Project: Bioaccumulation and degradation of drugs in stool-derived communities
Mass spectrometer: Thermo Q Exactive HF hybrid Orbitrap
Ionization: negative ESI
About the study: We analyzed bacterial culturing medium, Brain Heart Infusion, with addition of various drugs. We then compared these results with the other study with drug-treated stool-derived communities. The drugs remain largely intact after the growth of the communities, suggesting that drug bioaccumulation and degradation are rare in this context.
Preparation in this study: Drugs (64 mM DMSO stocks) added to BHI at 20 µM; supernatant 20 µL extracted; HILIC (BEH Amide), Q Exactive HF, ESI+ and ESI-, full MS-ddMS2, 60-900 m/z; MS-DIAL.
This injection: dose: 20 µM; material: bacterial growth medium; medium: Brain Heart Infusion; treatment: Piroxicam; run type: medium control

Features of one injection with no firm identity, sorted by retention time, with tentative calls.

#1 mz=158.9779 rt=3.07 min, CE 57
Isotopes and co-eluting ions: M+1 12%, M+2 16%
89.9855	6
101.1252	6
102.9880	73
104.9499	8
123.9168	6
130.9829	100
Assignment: Reads as magnesium adduct ion (MgC3H3O6-). This scan alone may not settle the call.

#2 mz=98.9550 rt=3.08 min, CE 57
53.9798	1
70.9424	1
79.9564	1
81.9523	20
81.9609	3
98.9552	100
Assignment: Reads as inorganic or metal-containing ion. This scan alone may not settle the call.

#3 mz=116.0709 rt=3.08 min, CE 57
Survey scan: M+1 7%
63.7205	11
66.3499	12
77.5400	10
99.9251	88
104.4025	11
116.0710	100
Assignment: Tentative composition C5H10NO2-. This scan alone may not settle the call.

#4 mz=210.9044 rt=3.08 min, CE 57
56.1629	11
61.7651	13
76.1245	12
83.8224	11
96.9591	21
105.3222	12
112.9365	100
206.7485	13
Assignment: Reads as inorganic or metal-containing ion.

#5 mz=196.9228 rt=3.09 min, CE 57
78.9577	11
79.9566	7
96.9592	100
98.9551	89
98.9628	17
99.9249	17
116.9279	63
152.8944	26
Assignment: Reads as inorganic or metal-containing ion.

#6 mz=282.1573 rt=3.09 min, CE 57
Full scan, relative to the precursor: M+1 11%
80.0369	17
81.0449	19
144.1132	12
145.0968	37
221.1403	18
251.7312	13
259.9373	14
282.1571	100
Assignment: Tentative composition C12H20N5O3-.
Assigned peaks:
81.0449 = C4H5N2-
144.1132 = C6H14N3O-
145.0968 = C6H13N2O2-
282.1571 = C12H20N5O3- precursor
Chance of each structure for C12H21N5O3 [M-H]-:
Histidinyl-Lysine, NCCCCC(NC(=O)C(N)Cc1c[nH]cn1)C(=O)O 0.21
lysylhistidine, NCCCCC(N)C(=O)NC(Cc1cnc[nH]1)C(=O)O 0.04
other 0.75

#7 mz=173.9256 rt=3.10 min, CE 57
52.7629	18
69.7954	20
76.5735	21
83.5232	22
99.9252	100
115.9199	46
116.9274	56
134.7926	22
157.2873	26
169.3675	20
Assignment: Reads as metal adduct ion.

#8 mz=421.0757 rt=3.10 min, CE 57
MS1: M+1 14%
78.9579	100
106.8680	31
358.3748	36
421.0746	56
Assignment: [M-H]- of C12H23O14P; probably Trehalose-6-Phosphate, O=P(O)(O)OCC1OC(OC2OC(CO)C(O)C(O)C2O)C(O)C(O)C1O or a near isomer. This scan alone may not settle the call.
Assigned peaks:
78.9579 = O3P-
421.0746 = C12H22O14P- precursor
Chance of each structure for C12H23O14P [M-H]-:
Trehalose-6-Phosphate, O=P(O)(O)OCC1OC(OC2OC(CO)C(O)C(O)C2O)C(O)C(O)C1O 0.29
maltose 1-phosphate, O=P(O)(O)OC1OC(CO)C(OC2OC(CO)C(O)C(O)C2O)C(O)C1O 0.06
O=P(O)(O)OC1C(O)C(O)OC(CO)C1OC1OC(CO)C(O)C(O)C1O 0.06
O=P(O)(OC1OC(CO)C(O)C(O)C1O)OC1OC(CO)C(O)C(O)C1O 0.06
O=P(O)(O)OC1C(O)C(CO)OC(OC2OC(CO)C(O)C(O)C2O)C1O 0.04
other 0.49
